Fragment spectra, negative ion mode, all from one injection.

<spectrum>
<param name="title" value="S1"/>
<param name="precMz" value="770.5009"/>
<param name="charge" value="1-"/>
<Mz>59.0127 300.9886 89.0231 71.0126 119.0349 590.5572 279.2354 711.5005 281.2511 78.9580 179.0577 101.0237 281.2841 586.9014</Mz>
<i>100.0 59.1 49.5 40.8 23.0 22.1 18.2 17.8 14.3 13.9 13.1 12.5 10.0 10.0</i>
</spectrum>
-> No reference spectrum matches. No formula scored well. The spectrum may be mixed. Observed at 585 s. CE 40.

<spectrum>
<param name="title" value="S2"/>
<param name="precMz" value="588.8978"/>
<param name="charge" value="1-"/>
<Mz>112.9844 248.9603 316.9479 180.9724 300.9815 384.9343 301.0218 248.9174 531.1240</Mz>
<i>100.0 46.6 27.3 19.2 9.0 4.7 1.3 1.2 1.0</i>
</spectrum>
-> Likely inorganic or metal-containing ion. Confidence 0.80. Observed at 585 s. CE 40.

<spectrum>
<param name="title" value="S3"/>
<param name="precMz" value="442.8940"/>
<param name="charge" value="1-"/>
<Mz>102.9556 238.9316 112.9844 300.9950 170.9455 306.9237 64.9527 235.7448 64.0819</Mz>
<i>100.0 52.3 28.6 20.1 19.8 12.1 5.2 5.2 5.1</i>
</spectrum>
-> Likely inorganic or metal-containing ion. Confidence 0.80. Observed at 584 s. CE 40.

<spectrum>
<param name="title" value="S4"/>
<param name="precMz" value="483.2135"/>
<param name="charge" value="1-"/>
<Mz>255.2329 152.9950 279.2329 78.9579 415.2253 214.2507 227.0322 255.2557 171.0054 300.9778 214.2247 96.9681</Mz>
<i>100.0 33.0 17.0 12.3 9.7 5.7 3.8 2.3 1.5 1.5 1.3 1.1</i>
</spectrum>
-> Tentative composition C22H37NaO8P-. This ion alone may not settle the call. The spectrum may be mixed. Observed at 584 s. CE 40.

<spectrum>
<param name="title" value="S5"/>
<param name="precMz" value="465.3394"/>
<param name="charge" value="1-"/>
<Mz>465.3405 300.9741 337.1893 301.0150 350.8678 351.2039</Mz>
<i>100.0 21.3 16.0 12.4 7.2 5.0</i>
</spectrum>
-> Tentative composition C28H47O5-. The selected precursor is its M+2 isotope peak. Observed at 585 s. CE 40.

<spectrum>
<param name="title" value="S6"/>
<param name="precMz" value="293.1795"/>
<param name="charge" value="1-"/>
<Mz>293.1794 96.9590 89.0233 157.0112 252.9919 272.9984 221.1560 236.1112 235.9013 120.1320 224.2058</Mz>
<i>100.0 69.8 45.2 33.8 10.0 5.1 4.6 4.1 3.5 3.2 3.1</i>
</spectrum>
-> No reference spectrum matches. Ranked ion formulas (unconfirmed): C14H29O4S-, score 0.72. If right, neutral C14H30O4S, [M-H]-. Under C14H29O4S-: peaks explained: 221.1560 C11H25O2S-, 96.9590 HO4S-, 89.0233 C3H5O3-. The spectrum may be mixed. Observed at 584 s. CE 40.

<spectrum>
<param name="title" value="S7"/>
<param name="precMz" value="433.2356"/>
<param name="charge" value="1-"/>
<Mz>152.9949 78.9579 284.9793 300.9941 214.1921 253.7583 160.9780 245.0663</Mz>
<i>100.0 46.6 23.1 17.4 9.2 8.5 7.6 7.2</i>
<ion>"C3H6O5P-" "O3P-" "" "" "" "" "" ""</ion>
</spectrum>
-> Likely the lipid LPA 18:2 (C21H39O7P, [M-H]-). Confidence 0.84. Observed at 586 s. CE 40.

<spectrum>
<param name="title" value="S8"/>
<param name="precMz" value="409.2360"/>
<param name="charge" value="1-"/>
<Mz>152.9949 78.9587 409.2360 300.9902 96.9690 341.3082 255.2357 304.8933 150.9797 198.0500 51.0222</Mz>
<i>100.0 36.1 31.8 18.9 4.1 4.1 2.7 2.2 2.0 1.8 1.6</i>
<ion>"C3H6O5P-" "O3P-" "C19H38O7P- (precursor)" "" "H2O4P-" "" "" "" "" "" ""</ion>
</spectrum>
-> Likely the lipid LPA 16:0 (C19H39O7P, [M-H]-). Confidence 0.83. Observed at 584 s. CE 40.

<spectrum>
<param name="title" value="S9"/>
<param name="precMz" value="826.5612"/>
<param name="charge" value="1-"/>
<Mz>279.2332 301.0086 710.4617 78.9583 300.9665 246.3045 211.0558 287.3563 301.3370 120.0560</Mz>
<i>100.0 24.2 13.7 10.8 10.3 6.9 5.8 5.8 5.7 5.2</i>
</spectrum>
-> Tentative composition C45H81NO10P-. Observed at 587 s. CE 40.

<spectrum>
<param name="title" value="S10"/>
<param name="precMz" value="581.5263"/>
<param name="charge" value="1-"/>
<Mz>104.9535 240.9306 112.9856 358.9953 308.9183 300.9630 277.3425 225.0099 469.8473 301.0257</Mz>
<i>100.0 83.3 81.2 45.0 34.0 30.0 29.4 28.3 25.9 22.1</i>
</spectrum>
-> Likely inorganic or metal-containing ion. Confidence 0.80. Observed at 587 s. CE 40.

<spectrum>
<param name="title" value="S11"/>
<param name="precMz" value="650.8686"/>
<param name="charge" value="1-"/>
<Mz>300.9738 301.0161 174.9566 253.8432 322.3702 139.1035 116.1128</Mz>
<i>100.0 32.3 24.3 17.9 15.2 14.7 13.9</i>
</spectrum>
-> Likely inorganic or metal-containing ion. A better scan would help confirm this. Confidence 0.78. Observed at 584 s. CE 40.

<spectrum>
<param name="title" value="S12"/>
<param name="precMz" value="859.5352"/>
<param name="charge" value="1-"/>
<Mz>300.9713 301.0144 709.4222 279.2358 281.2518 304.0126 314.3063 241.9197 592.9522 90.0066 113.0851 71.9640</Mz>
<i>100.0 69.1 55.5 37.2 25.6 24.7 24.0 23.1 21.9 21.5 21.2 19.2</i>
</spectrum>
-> Tentative composition C45H80O13P-. Much of the strong signal is not assigned to this ion. Observed at 584 s. CE 40.

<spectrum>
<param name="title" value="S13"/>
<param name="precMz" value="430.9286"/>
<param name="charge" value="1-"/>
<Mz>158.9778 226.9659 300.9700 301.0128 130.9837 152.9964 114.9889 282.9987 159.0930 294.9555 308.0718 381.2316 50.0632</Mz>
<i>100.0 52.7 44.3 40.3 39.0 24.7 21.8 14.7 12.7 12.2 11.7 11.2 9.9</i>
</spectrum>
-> Likely inorganic or metal-containing ion. Confidence 0.80. Observed at 584 s. CE 40.

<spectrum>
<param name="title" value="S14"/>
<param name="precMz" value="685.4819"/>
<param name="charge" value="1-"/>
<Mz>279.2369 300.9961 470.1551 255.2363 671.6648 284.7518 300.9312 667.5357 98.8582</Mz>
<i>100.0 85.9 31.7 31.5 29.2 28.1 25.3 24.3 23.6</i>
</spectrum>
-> Tentative composition C38H70O8P-. Much of the strong signal is not assigned to this ion. Observed at 585 s. CE 40.

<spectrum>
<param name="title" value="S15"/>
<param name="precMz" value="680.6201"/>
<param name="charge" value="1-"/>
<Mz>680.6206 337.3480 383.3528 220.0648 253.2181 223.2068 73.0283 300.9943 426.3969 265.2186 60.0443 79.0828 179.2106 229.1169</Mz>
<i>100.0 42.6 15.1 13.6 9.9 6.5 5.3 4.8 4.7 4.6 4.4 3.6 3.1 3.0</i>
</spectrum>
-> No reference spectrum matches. No formula scored well. Observed at 587 s. CE 40.

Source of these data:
Organism: Triticum aestivum
Acquired on: Thermo Q Exactive HF-X Orbitrap
Study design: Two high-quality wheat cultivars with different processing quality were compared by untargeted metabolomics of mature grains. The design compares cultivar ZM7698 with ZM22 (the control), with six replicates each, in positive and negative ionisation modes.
Sample: strain: Zhengmai 7698; extract: 80% methanol; material: grain; method: negative polarity, C18; chromatography: Reversed phase; Thermo Hypersil GOLD C18 (100 x 2.1mm, 1.9um)
Study: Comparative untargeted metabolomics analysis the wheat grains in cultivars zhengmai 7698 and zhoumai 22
